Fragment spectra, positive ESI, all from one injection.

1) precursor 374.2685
95.0854 34 C7H11+
101.0596 79 C5H9O2+
109.1011 36 C8H13+
111.0439 83 C6H7O2+
112.0472 39
121.1009 33
129.0543 56 C6H9O3+
149.0959 43 C10H13O+
194.1172 33 C11H16NO2+ (C12H20O lost)
210.1930 32
255.2314 100 C16H31O2+ (C7H5NO lost)
311.2006 30 C21H27O2+ (C2H9NO lost)
339.1975 68
357.2072 42
Interpretation: Ion formula probably C23H36NO3+. Retention time: 604 s.

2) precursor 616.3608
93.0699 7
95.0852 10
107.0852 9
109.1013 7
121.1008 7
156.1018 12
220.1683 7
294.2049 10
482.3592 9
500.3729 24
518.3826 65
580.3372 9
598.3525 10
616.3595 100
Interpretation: Mass differences fit H3PO4 to 518.3826. By mass alone: 156.1018 C8H14NO2+, 109.1013 C8H13+, 107.0852 C8H11+, 95.0852 C7H11+, 93.0699 C7H9+. No confident formula. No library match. Retention time: 599 s.

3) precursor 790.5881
99.0802 6 C6H11O+
101.0960 4 C6H13O+
115.0751 16 C6H11O2+
117.0908 100 C6H13O2+
175.1325 40 C9H19O3+
233.1741 14 C12H25O4+
447.3456 5
Interpretation: Likely CC(O)COC(C)COC(C)COC(C)COC(C)COC(C)COC(C)COC(C)COC(C)COC(C)COC(C)COC(C)COC(C)CO (C39H80O14, [M+NH4]+). Likely class: Organooxygen compounds. Retention time: 604 s.
Candidates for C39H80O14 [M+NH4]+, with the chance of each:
- 0.76 CC(O)COC(C)COC(C)COC(C)COC(C)COC(C)COC(C)COC(C)COC(C)COC(C)COC(C)COC(C)COC(C)CO
- 0.24 not listed

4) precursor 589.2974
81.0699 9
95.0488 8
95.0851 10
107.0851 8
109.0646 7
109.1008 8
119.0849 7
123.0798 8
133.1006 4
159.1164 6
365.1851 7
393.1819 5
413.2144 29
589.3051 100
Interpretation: By mass alone: 123.0798 C8H11O+, 119.0849 C9H11+, 109.1008 C8H13+, 109.0646 C7H9O+, 107.0851 C8H11+, 95.0851 C7H11+, 95.0488 C6H7O+, 81.0699 C6H9+. No confident formula. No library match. Retention time: 599 s.

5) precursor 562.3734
104.1069 100 C5H14NO+
132.1017 19 C6H14NO2+
562.3741 81 precursor
Interpretation: Ion formula probably C32H52NO7+. Likely class: Glycerolipids. Retention time: 611 s.

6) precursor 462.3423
81.0698 7 C6H9+
93.0696 5 C7H9+
95.0853 10 C7H11+
104.1068 95 C5H14NO+
105.0695 4 C8H9+
107.0853 9 C8H11+
109.1011 8 C8H13+
119.0852 6 C9H11+
121.1008 7
132.1016 17 C6H14NO2+
133.1006 5
145.1008 5
409.2789 6
462.3418 100 precursor
Interpretation: [M+H]+ of C24H47NO7; a weak lead is LDGCC 14:0, CCCCCCCCCCCCCC(=O)OCC(O)COC(OCC[N+](C)(C)C)C(=O)[O-] or something close to it. Retention time: 598 s.
Candidates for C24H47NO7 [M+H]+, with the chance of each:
- 0.42 LDGCC 14:0, CCCCCCCCCCCCCC(=O)OCC(O)COC(OCC[N+](C)(C)C)C(=O)[O-]
- 0.58 not listed

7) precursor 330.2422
81.0700 37 C6H9+
95.0853 38 C7H11+
107.0851 23 C8H11+
109.1010 47 C8H13+
119.0855 21 C9H11+
121.1010 26
141.1270 38 C9H17O+ (C12H15NO lost)
155.1064 21 C9H15O2+ (C12H17N lost)
277.2164 37 C18H29O2+ (C3H3N lost)
295.1708 22
295.2259 48
312.1986 30
313.1798 28
330.2430 100 precursor
Interpretation: Ion formula probably C21H32NO2+. Retention time: 604 s.

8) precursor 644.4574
81.0699 5 C6H9+
87.0440 100 C4H7O2+
95.0854 5 C7H11+
99.0804 5 C6H11O+
102.0548 10
109.1010 5 C8H13+
115.0750 10 C6H11O2+
117.0908 55 C6H13O2+
121.1010 4
131.0702 9 C6H11O3+
133.1010 4
145.0861 6
175.1324 24 C9H19O3+
233.1743 9 C12H25O4+
Interpretation: Likely formula C31H62O12 ([M+NH4]+, ion C31H66NO12+). Retention time: 596 s.

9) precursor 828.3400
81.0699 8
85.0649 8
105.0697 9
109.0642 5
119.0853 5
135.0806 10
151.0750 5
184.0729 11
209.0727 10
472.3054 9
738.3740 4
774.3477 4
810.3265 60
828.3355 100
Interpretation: By mass alone: 135.0806 C9H11O+, 119.0853 C9H11+, 109.0642 C7H9O+, 105.0697 C8H9+, 85.0649 C5H9O+, 81.0699 C6H9+. No confident formula. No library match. Retention time: 600 s.

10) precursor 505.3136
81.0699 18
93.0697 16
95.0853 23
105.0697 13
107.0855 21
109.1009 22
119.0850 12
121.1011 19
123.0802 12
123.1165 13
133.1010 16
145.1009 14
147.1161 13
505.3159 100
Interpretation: Candidate ion formulas, none certain: C29H45O7+ (score 0.69, explains 96%); C27H46NaO7+ (score 0.10, explains 96%). Top candidate: [M+H]+ of C29H44O7. If C29H45O7+: main product ions: 147.1161 C11H15+, 123.1165 C9H15+, 123.0802 C8H11O+, 119.0850 C9H11+, 109.1009 C8H13+, 107.0855 C8H11+, 105.0697 C8H9+, 95.0853 C7H11+, 93.0697 C7H9+, 81.0699 C6H9+. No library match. Retention time: 603 s.

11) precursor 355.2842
81.0699 85 C6H9+
93.0698 40 C7H9+
95.0854 100 C7H11+
107.0854 67 C8H11+
109.1010 76 C8H13+
119.0854 44 C9H11+
121.1009 57
123.1167 45 C9H15+
133.1010 42
135.1164 38 C10H15+
147.1165 36 C11H15+
245.2258 40 C18H29+ (C3H10O4 lost)
337.1788 46
337.2176 77
Interpretation: Likely formula C21H38O4 ([M+H]+, ion C21H39O4+). Retention time: 607 s.

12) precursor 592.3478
81.0700 7 C6H9+
95.0854 11 C7H11+
98.0599 6 C5H8NO+
107.0853 7 C8H11+
109.1010 6 C8H13+
116.0704 16 C5H10NO2+
130.0497 59 C5H8NO3+
134.0809 37 C5H12NO3+
144.0653 100 C6H10NO3+
190.0706 88 C7H12NO5+
282.1178 8 C10H20NO8+
334.2391 8
352.2499 6
592.3466 39 precursor
Interpretation: Ion formula probably C32H50NO9+. This scan alone may not settle the call. Retention time: 600 s.

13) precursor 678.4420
81.0698 10 C6H9+
95.0854 11 C7H11+
107.0854 11 C8H11+
109.1009 8 C8H13+
184.0730 10 C9H12O4+•
208.1694 8 C13H22NO+
215.1268 12 C11H19O4+
226.1800 17 C13H24NO2+
244.1898 9 C13H26NO3+
258.2419 10 C15H32NO2+
429.2470 9 C22H37O8+
466.3879 18 C28H52NO4+
484.3987 100 C28H54NO5+ (C6H10O7 lost)
502.4087 17 C28H56NO6+ (C6H8O6 lost)
Interpretation: Ion formula probably C34H64NO12+. Retention time: 602 s.

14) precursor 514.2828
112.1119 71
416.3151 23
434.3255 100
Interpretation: Mass differences fit SO3 to 434.3255. Candidate ion formulas, none certain: C26H44NO7S+ (score 0.77, explains 89%). If C26H44NO7S+: assigned ions: 434.3255 C26H44NO4+, 416.3151 C26H42NO3+, 112.1119 C7H14N+. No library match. Retention time: 601 s.

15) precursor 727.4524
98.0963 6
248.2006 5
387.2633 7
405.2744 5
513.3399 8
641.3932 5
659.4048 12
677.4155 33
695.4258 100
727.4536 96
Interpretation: Mass differences fit CH4O to 695.4258. By mass alone: 98.0963 C6H12N+. Candidate ion formulas, none certain: C41H63N2O9+ (score 0.20, explains 100%). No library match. Retention time: 596 s.
